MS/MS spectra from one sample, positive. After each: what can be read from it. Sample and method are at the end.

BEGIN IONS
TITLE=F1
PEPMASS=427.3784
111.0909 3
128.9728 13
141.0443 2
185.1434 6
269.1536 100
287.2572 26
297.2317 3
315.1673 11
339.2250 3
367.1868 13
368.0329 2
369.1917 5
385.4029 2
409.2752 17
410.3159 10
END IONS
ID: Best ion formula, uncertain: C26H51O4+. Much of the strong signal is not assigned to this ion. Retention time: 5035 s.

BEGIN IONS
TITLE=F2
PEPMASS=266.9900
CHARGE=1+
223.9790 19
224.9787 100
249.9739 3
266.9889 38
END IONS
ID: Likely inorganic or metal-containing ion. (p = 0.80). Retention time: 5038 s.

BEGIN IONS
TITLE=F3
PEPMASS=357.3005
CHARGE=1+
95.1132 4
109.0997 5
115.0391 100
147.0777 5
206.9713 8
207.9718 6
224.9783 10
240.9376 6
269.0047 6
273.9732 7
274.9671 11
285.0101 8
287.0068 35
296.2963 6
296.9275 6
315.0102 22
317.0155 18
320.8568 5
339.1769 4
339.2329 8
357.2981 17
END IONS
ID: C21H41O4+; most likely C21H40O4 as [M+H]+. No structure assigned. (p = 0.80). Retention time: 5040 s.
Fragment ions: 115.0391 = C5H7O3+; 357.2981 = precursor
Structure candidates for C21H40O4 [M+H]+, most likely first: 5-hexadecoxy-5-oxopentanoic acid, CCCCCCCCCCCCCCCCOC(=O)CCCC(=O)O: 13%; bis(2-ethylhexyl) pentanedioate, CCCCC(CC)COC(=O)CCCC(=O)OCC(CC)CCCC: 7%; other: 80%

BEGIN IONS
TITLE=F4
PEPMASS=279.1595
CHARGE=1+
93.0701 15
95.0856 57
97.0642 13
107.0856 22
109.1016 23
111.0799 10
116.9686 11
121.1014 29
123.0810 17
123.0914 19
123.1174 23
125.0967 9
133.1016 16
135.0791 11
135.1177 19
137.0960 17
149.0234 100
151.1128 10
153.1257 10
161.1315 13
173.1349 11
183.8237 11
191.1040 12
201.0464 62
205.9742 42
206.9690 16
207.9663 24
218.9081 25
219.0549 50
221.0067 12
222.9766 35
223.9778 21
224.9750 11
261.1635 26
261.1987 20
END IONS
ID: C16H23O4+; most likely C16H22O4 as [M+H]+. No structure assigned. Retention time: 5041 s.

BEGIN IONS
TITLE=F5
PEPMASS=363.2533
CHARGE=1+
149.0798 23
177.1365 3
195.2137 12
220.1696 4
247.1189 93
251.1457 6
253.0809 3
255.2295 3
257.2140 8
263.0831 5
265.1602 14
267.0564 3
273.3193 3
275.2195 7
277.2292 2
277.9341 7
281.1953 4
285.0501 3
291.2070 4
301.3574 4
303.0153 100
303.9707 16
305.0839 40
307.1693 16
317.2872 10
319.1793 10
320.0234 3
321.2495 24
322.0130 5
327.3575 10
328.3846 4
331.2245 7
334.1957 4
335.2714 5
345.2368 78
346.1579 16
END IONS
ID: Best ion formula, uncertain: C22H35O4+. Much of the strong signal is not assigned to this ion. Retention time: 5044 s.

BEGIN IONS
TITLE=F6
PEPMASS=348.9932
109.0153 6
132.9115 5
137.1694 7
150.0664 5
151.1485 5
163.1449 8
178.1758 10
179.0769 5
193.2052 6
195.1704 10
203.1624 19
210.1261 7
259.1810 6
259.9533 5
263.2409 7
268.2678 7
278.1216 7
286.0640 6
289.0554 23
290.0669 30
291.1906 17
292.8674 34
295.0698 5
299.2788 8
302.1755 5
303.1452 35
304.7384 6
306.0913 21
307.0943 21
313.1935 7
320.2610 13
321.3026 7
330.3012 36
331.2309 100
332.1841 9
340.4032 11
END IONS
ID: Likely inorganic or metal-containing ion. This scan alone may not settle the call. (p = 0.78). Retention time: 5052 s.

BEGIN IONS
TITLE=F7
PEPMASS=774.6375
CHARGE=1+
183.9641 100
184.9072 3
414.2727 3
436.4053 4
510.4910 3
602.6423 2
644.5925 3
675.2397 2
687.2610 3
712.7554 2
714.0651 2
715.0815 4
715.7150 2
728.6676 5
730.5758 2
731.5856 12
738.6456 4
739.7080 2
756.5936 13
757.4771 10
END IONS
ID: Likely the lipid PC O-36:1 (C44H88NO7P, [M+H]+). This scan alone may not settle the call. (p = 0.71). Retention time: 5060 s.
Fragment ions: 183.9641 = C2H3NO7P+

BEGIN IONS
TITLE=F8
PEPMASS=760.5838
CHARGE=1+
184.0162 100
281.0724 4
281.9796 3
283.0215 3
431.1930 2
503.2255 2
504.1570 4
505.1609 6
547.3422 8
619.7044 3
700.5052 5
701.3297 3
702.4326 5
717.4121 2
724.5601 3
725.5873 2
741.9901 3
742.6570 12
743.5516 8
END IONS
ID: Likely the lipid PC 34:1 (C42H82NO8P, [M+H]+). This scan alone may not settle the call. (p = 0.79). Retention time: 5065 s.
Fragment ions: 184.0162 = C7H7NO3P+

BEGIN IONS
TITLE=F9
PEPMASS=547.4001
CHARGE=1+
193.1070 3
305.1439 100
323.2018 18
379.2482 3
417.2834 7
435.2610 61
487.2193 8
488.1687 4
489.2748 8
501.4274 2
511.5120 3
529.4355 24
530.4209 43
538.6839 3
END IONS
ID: Ion formula C33H55O6+; adduct and structure open. This scan alone may not settle the call. Much of the strong signal is not assigned to this ion. Retention time: 5068 s.

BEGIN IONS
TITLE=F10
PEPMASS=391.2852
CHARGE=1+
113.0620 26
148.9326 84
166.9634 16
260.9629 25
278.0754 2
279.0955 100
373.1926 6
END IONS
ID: Best ion formula, uncertain: C24H39O4+. This scan alone may not settle the call. Much of the strong signal is not assigned to this ion. Retention time: 5070 s.

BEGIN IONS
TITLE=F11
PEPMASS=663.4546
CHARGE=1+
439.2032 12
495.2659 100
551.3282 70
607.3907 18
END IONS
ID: [M+H]+ of C42H63O4P, probably Tris(2,4-di-tert-butylphenyl)phosphate, CC(C)(C)c1ccc(OP(=O)(Oc2ccc(C(C)(C)C)cc2C(C)(C)C)Oc2ccc(C(C)(C)C)cc2C(C)(C)C)c(C(C)(C)C)c1. (p = 0.80). Retention time: 5071 s.
Fragment ions: 439.2032 = C26H32O4P+; 495.2659 = C30H40O4P+; 551.3282 = C34H48O4P+; 607.3907 = C38H56O4P+ (loss of C4H8)
Structure candidates for C42H63O4P [M+H]+, most likely first: Tris(2,4-di-tert-butylphenyl)phosphate, CC(C)(C)c1ccc(OP(=O)(Oc2ccc(C(C)(C)C)cc2C(C)(C)C)Oc2ccc(C(C)(C)C)cc2C(C)(C)C)c(C(C)(C)C)c1: 80%; tris(3,5-ditert-butylphenyl) phosphate, CC(C)(C)c1cc(OP(=O)(Oc2cc(C(C)(C)C)cc(C(C)(C)C)c2)Oc2cc(C(C)(C)C)cc(C(C)(C)C)c2)cc(C(C)(C)C)c1: 4%; other: 16%

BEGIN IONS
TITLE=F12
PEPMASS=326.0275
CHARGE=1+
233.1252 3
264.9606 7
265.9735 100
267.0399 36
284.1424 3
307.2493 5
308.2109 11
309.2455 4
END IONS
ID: Likely inorganic or metal-containing ion. This scan alone may not settle the call. (p = 0.78). Retention time: 5078 s.

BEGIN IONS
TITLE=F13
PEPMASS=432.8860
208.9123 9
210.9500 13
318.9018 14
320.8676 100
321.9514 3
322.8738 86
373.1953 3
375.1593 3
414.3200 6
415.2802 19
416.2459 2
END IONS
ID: Likely inorganic or metal-containing ion. This scan alone may not settle the call. (p = 0.77). Retention time: 5082 s.

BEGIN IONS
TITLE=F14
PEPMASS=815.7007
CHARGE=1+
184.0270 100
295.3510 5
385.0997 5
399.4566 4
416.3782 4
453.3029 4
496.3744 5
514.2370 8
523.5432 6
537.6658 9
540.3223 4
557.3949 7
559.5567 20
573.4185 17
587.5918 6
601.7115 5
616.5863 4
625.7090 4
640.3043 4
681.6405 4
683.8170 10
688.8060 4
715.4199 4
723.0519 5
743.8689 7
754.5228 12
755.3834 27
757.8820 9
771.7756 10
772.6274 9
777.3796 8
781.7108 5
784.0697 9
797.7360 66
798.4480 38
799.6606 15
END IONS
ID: Best ion formula, uncertain: C47H96N2O6P+. Retention time: 5083 s.

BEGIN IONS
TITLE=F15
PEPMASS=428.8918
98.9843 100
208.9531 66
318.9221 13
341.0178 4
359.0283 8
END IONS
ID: Ion formula C9H16Cl6O4P+; adduct and structure open. Retention time: 5086 s.

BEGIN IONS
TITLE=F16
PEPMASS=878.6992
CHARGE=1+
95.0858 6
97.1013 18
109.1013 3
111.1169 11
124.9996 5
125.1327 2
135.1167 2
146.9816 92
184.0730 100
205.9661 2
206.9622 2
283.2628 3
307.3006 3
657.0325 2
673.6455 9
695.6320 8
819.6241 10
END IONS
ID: Small ions: 111.1169 C8H15+, 97.1013 C7H13+, 95.0858 C7H11+. Formula: undetermined. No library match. Retention time: 5088 s.

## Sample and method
Sample origin: Homo sapiens
MS platform: LTQ Orbitrap Velos
Study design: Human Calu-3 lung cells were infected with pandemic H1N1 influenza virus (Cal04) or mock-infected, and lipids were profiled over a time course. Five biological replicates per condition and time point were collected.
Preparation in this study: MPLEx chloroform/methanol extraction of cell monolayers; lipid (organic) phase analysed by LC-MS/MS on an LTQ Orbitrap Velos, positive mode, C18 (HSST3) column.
Strain: Calu-3
Treatment: mock infection
Material: cultured lung cells, lipid extract
Extract: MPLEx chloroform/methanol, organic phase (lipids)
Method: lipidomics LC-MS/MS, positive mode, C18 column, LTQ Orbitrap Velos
Time: 36 h
Project: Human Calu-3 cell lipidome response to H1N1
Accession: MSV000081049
